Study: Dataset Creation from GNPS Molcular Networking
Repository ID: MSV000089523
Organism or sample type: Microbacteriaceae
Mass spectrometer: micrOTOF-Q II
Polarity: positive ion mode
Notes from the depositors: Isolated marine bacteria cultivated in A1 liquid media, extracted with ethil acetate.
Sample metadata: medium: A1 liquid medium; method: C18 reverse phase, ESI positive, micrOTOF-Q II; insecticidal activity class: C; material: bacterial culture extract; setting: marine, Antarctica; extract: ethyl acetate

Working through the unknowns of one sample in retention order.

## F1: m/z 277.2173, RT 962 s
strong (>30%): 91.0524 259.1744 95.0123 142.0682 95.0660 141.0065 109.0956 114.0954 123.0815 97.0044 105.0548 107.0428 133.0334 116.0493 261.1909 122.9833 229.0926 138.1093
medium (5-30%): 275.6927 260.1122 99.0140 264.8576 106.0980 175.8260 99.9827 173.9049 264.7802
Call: Best ion formula, uncertain: C18H29O2+. This ion alone may not settle the call. Some main peaks are unassigned, so the spectrum may be mixed.

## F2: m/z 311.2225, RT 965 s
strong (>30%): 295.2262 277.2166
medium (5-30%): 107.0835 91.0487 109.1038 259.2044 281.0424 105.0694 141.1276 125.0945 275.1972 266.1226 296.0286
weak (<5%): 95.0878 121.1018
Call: C18H31O4+; most likely C18H30O4 as [M+H]+. No structure assigned.

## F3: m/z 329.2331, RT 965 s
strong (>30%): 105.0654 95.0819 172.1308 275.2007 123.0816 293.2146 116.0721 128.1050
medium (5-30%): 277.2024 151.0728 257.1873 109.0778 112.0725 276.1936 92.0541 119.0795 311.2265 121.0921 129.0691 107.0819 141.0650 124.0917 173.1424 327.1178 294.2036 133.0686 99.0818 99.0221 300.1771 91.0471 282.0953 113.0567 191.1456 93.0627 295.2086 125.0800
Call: Best ion formula, uncertain: C18H33O5+. Some main peaks are unassigned, so the spectrum may be mixed.

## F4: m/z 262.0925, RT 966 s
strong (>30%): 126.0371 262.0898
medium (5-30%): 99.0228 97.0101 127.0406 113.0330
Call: Tentative formulas, best first: C11H20NO2S2+ 0.08. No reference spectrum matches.

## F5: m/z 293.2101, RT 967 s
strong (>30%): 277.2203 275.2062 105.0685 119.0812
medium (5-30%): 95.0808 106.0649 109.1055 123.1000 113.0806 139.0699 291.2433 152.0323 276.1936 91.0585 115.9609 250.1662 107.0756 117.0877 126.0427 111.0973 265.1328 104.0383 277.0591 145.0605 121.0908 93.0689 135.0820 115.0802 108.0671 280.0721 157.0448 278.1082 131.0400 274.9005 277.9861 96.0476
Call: By mass alone: 93.0689 C7H9+. Formula: undetermined. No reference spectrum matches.

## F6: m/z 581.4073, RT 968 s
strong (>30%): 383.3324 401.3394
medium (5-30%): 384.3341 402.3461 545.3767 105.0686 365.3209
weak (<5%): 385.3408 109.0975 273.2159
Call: Mass differences fit C6H12O6 to 401.3394. By mass alone: 105.0686 C8H9+. Formula: undetermined. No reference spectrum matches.

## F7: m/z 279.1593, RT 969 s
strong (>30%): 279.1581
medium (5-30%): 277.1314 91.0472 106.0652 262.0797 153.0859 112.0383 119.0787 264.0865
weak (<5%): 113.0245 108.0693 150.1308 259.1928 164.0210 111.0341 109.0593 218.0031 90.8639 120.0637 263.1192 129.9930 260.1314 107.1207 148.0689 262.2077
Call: By mass alone: 106.0652 C7H8N+. Formula: undetermined. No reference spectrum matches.

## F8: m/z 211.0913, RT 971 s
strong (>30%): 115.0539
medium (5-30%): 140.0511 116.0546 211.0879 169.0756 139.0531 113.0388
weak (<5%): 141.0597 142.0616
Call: Formula: undetermined. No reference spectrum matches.

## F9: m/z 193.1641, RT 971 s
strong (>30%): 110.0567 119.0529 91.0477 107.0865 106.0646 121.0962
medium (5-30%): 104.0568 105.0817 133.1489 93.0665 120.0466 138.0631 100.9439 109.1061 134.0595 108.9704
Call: By mass alone: 121.0962 C4H13N2O2+. Formula: undetermined. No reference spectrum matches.

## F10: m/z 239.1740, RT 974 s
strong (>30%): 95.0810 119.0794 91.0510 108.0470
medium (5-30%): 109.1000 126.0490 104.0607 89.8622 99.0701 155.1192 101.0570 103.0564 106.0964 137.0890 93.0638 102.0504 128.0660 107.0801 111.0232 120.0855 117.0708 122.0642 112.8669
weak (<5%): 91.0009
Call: By mass alone: 109.1000 C8H13+. Formula: undetermined. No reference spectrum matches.

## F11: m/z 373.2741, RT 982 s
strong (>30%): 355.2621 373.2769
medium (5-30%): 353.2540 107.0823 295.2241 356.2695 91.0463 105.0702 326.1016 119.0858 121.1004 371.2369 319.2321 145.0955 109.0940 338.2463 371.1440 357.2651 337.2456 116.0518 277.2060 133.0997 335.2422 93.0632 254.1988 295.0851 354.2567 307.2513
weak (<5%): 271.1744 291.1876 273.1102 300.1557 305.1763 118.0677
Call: Mass differences fit H2O to 355.2621, C6H6 to 295.2241. Tentative formulas, best first: C24H37O3+ 0.92. If C24H37O3+: fragments: 355.2621 C24H35O2+, 295.2241 C18H31O3+, 133.0997 C10H13+, 121.1004 C9H13+, 119.0858 C9H11+, 105.0702 C8H9+. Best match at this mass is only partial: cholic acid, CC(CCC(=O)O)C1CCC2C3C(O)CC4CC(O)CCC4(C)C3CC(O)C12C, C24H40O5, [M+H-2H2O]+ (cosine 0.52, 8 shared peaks).

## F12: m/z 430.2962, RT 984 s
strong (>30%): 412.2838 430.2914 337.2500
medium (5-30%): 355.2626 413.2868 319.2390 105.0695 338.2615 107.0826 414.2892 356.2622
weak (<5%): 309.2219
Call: [M+H-2H2O]+ of C26H43NO6; a weak lead is glycocholic acid, CC(CCC(=O)NCC(=O)O)C1CCC2C3C(O)CC4CC(O)CCC4(C)C3CC(O)C12C or something close to it. Likely class: Steroids and steroid derivatives. Estimated probability 0.65.
Possible structures (probability): glycocholic acid, CC(CCC(=O)NCC(=O)O)C1CCC2C3C(O)CC4CC(O)CCC4(C)C3CC(O)C12C as [M+H-2H2O]+, p=0.17 | CC(CCC(=O)NCC(=O)O)C1CCC2C3C(O)C=C4CC(O)CCC4(C)C3CCC12C as [M+H-H2O]+, p=0.07 | glycohyocholic acid, CC(CCC(=O)NCC(=O)O)C1CCC2C3C(O)C(O)C4CC(O)CCC4(C)C3CCC12C as [M+H-2H2O]+, p=0.06 | CC(CCC(=O)NCC(=O)O)C1CCC2C3CCC4CC(=O)CCC4(C)C3CC(O)C12C as [M+H-H2O]+ (in silico), p=0.03 | something else, p=0.67
Peak assignments: 105.0695 = C8H9+ | 319.2390 = C24H31+ (C2H9NO4 lost) | 337.2500 = C24H33O+ (C2H7NO3 lost) | 355.2626 = C24H35O2+ (C2H5NO2 lost) | 412.2838 = C26H38NO3+ (H2O lost) | 430.2914 = precursor

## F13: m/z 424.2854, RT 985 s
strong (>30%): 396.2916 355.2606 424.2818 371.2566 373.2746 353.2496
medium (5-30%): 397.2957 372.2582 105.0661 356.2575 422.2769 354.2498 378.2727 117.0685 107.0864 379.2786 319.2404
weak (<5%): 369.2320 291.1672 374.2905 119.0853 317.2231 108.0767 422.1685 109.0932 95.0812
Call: Best ion formula, uncertain: C27H38NO3+.

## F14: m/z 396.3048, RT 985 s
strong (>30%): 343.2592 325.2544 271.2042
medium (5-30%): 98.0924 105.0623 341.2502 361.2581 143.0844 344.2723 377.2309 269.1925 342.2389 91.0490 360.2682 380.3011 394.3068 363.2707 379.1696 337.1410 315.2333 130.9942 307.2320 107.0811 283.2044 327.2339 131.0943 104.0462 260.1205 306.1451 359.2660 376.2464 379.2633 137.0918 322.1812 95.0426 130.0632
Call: By mass alone: 143.0844 C11H11+, 107.0811 C3H11N2O2+. Formula: undetermined. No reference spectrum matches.

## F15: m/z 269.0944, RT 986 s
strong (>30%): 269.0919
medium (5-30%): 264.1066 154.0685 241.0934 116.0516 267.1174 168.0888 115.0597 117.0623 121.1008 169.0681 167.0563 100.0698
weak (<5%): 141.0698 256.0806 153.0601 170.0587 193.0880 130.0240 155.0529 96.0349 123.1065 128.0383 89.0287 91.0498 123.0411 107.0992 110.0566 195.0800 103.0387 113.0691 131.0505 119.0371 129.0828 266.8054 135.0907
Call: By mass alone: 141.0698 C11H9+, 135.0907 C8H11N2+, 121.1008 C9H13+, 103.0387 C4H7O3+. Formula: undetermined. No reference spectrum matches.

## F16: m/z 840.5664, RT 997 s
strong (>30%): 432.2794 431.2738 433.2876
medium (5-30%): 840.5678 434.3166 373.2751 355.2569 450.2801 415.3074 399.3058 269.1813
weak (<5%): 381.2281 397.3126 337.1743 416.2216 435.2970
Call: Best ion formula, uncertain: C48H80NaO10+. The selected precursor is its M+1 isotope peak. Estimated probability 0.77.
